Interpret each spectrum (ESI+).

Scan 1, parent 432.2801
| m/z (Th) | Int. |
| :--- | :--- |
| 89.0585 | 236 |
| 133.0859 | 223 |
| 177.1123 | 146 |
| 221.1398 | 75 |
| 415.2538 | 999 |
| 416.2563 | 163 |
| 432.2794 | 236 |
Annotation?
Likely Nonaethylene glycol, OCCOCCOCCOCCOCCOCCOCCOCCOCCO (C18H38O10, [M+NH4]+). Class: Organooxygen compounds. RT 141 s.
Annotated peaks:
  133.0859 C6H13O3+ (piece *CCOCCOCCO)
  177.1123 C8H17O4+ (piece *CCOCCOCCOCCO)
  415.2538 C18H39O10+ loss of NH3
  432.2794 C18H42NO10+ precursor
Ranked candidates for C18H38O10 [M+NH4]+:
  87% Nonaethylene glycol, OCCOCCOCCOCCOCCOCCOCCOCCOCCO
  13% none of these

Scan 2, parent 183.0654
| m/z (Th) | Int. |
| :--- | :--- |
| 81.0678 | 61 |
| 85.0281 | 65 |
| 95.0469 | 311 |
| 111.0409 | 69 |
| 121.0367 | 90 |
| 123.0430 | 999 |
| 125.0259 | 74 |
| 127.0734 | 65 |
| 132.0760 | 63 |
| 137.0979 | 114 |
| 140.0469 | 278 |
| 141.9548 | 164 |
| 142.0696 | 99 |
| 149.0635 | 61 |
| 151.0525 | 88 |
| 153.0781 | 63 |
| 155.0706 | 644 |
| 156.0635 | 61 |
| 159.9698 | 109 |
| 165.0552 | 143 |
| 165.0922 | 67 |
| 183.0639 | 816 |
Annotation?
Tentatively Syringaldehyde, COc1cc(C=O)cc(OC)c1O or a related isomer (C9H10O4, [M+H]+). Class: Phenols. RT 141 s.
Annotated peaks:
  85.0281 C4H5O2+ loss of C5H6O2
  123.0430 C7H7O2+ loss of C2H4O2
  140.0469 C7H8O3+•
  155.0706 C8H11O3+ loss of CO
  165.0552 C9H9O3+ loss of H2O
  183.0639 C9H11O4+ precursor
Ranked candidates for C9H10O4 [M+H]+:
  26% Syringaldehyde, COc1cc(C=O)cc(OC)c1O
  3% 2-hydroxy-3,4-dimethoxybenzaldehyde, COc1ccc(C=O)c(O)c1OC
  3% 5-hydroxy-2,4-dimethoxybenzaldehyde, COc1cc(OC)c(C=O)cc1O
  68% none of these

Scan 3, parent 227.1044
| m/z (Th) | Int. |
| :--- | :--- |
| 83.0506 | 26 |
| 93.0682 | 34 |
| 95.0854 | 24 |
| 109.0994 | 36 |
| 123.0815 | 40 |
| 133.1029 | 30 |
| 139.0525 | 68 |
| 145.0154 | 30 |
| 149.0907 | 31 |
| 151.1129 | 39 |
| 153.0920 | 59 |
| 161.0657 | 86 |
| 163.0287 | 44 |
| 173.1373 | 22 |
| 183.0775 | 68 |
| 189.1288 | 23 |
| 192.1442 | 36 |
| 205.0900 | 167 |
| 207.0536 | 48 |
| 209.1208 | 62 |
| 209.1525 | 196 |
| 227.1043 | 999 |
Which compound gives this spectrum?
Small ions: 95.0854 C7H11+. RT 144 s.

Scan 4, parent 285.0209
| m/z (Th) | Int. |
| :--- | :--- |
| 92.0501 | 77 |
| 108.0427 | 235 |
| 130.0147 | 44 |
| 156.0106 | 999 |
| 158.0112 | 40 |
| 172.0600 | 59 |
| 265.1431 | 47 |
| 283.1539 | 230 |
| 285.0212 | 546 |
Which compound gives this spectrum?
[M+H]+ of C10H9ClN4O2S; best candidate, uncertain: Sulfaclozine, Nc1ccc(S(=O)(=O)Nc2cncc(Cl)n2)cc1. Class: Benzene and substituted derivatives. A better scan would help confirm this. RT 145 s.
Annotated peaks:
  92.0501 C6H6N+
  108.0427 C4H4N4+•
  156.0106 C6H6NO2S+
  158.0112 C5H5ClN3O+
  285.0212 C10H10ClN4O2S+ precursor
Ranked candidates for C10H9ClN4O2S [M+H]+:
  54% Sulfaclozine, Nc1ccc(S(=O)(=O)Nc2cncc(Cl)n2)cc1
  32% Sulfachloropyridazine, Nc1ccc(S(=O)(=O)Nc2ccc(Cl)nn2)cc1
  14% none of these

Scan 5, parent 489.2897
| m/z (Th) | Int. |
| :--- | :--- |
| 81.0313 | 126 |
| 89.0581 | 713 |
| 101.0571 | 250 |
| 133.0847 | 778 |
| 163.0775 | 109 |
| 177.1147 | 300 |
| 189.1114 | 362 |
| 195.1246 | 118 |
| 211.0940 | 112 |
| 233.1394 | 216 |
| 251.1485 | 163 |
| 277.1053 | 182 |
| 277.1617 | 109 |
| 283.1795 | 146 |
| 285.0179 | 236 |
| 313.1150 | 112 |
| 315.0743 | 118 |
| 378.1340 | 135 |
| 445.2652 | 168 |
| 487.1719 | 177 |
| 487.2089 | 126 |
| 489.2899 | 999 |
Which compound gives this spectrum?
Best ion formula, uncertain: C21H45O12+. A better scan would help confirm this. RT 145 s.

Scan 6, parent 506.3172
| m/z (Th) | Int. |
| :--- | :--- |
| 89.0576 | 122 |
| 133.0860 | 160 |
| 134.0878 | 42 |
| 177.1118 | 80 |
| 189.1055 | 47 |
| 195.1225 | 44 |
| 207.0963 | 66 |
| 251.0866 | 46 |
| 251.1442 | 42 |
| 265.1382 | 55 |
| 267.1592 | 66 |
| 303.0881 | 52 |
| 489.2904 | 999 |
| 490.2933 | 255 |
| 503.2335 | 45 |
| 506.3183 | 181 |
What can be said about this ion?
Best ion formula, uncertain: C21H48NO12+. This ion alone may not settle the call. RT 146 s.
Annotated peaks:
  133.0860 C6H13O3+
  177.1118 C8H17O4+
  195.1225 C8H19O5+
  267.1592 C15H23O4+
  489.2904 C21H45O12+ loss of NH3
  506.3183 C21H48NO12+ precursor

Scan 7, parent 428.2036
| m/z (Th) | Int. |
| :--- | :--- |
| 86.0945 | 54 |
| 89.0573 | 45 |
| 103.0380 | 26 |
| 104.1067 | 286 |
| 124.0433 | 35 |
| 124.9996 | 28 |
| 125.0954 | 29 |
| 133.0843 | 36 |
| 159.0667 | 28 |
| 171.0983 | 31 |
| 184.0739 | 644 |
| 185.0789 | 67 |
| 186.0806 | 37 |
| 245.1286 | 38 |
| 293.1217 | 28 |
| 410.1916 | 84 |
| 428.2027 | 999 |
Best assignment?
Tentatively the lipid LPC 9:1;O2 (C17H34NO9P, [M+H]+). A better scan would help confirm this. RT 146 s.
Annotated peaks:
  103.0380 C4H7O3+
  104.1067 C5H14NO+
  124.9996 C2H6O4P+
  125.0954 C8H13O+
  184.0739 C5H15NO4P+
  245.1286 C12H22O3P+
  410.1916 C17H33NO8P+ loss of H2O
  428.2027 C17H35NO9P+ precursor

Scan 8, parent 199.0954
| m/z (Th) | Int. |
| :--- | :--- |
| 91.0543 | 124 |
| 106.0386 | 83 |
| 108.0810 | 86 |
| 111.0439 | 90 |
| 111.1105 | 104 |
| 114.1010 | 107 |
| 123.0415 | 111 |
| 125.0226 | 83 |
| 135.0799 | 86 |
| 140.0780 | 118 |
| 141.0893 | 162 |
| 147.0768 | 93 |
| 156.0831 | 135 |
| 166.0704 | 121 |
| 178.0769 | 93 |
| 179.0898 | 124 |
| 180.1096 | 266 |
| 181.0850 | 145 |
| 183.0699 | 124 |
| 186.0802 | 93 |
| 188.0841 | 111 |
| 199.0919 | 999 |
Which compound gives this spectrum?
Neutral losses: H2O to 181.0850, HF to 179.0898, CH2O2 + H2O to 135.0799. Small ions: 111.0439 C6H7O2+, 108.0810 C7H10N+, 91.0543 C7H7+. Commonly read as 91.0543 (benzyl or tropylium), though other structures fit. RT 148 s.

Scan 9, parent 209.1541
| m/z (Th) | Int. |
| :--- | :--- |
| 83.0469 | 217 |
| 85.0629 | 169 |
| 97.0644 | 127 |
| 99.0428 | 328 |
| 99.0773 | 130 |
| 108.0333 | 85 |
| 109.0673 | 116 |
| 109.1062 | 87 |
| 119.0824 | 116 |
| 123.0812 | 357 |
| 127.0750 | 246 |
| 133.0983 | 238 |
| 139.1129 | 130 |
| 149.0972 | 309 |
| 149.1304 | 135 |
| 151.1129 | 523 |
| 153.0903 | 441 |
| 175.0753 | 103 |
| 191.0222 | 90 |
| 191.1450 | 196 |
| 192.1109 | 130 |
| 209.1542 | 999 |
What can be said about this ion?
Best ion formula, uncertain: C13H21O2+. RT 148 s.

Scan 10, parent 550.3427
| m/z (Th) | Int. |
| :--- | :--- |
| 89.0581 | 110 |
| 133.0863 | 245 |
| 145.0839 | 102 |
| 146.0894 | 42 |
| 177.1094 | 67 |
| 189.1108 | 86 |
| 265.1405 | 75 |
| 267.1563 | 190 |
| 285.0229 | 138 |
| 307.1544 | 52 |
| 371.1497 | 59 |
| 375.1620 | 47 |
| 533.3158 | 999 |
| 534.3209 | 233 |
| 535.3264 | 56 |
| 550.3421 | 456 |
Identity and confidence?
Best ion formula, uncertain: C23H52NO13+. This ion alone may not settle the call. RT 149 s.
Annotated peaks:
  133.0863 C6H13O3+
  533.3158 C23H49O13+ loss of NH3
  550.3421 C23H52NO13+ precursor

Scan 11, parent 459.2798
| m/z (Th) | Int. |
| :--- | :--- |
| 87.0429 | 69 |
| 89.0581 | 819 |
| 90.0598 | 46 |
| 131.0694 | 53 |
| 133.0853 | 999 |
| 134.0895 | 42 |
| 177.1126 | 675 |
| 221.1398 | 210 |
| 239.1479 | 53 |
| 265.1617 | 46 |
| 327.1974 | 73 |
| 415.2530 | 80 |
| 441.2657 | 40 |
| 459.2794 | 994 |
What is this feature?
Likely decaethylene glycol, OCCOCCOCCOCCOCCOCCOCCOCCOCCOCCO (C20H42O11, [M+H]+). Class: Organooxygen compounds. A better scan would help confirm this. RT 152 s.
Annotated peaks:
  87.0429 C4H7O2+
  131.0694 C6H11O3+
  133.0853 C6H13O3+ (piece *CCOCCOCCO)
  177.1126 C8H17O4+ (piece *CCOCCOCCOCCO)
  239.1479 C10H23O6+ (piece *OCCOCCOCCOCCOCCO)
  415.2530 C18H39O10+ loss of C2H4O
  459.2794 C20H43O11+ precursor
Ranked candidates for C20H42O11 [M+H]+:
  74% decaethylene glycol, OCCOCCOCCOCCOCCOCCOCCOCCOCCOCCO
  26% none of these

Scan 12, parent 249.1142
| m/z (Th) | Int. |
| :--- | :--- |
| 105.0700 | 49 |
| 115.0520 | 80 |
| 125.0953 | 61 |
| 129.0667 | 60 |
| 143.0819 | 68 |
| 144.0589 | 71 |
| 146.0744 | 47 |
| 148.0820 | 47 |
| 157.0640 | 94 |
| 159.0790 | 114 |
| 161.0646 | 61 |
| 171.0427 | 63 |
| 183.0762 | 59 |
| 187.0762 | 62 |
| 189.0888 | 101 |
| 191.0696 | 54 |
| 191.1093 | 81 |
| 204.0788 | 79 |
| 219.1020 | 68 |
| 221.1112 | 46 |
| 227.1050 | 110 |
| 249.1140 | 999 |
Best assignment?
Small ions: 105.0700 C8H9+. RT 152 s.

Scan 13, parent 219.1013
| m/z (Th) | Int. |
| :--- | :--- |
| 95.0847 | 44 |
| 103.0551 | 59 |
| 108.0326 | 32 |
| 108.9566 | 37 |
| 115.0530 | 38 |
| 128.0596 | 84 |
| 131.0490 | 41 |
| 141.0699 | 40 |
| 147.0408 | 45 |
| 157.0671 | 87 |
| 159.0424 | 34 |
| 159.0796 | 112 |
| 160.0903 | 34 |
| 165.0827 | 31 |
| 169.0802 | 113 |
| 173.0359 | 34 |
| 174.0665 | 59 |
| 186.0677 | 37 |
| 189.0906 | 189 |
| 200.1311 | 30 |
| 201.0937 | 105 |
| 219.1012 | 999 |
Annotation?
The ion is C13H15O3+. RT 152 s.

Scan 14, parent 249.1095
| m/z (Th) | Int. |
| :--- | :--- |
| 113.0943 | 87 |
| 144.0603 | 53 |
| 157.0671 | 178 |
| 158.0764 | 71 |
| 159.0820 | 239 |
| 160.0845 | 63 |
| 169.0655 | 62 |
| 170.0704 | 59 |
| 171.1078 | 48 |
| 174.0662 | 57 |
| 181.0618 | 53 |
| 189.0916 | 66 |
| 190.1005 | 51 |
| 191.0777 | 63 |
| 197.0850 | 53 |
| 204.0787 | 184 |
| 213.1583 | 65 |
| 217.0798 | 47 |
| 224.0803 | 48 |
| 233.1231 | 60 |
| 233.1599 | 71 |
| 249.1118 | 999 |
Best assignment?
Small ions: 170.0704 C10H8N3+. RT 153 s.

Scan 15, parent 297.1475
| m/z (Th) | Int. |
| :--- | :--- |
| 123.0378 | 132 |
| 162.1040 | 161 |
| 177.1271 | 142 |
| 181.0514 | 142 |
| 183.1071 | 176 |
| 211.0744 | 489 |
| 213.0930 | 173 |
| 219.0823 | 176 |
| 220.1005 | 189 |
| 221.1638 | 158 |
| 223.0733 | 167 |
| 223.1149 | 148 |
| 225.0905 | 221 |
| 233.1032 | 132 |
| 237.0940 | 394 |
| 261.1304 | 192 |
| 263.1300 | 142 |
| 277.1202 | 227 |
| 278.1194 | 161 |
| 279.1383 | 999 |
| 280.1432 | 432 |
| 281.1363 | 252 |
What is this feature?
The ion is C19H21O3+. A better scan would help confirm this. RT 154 s.
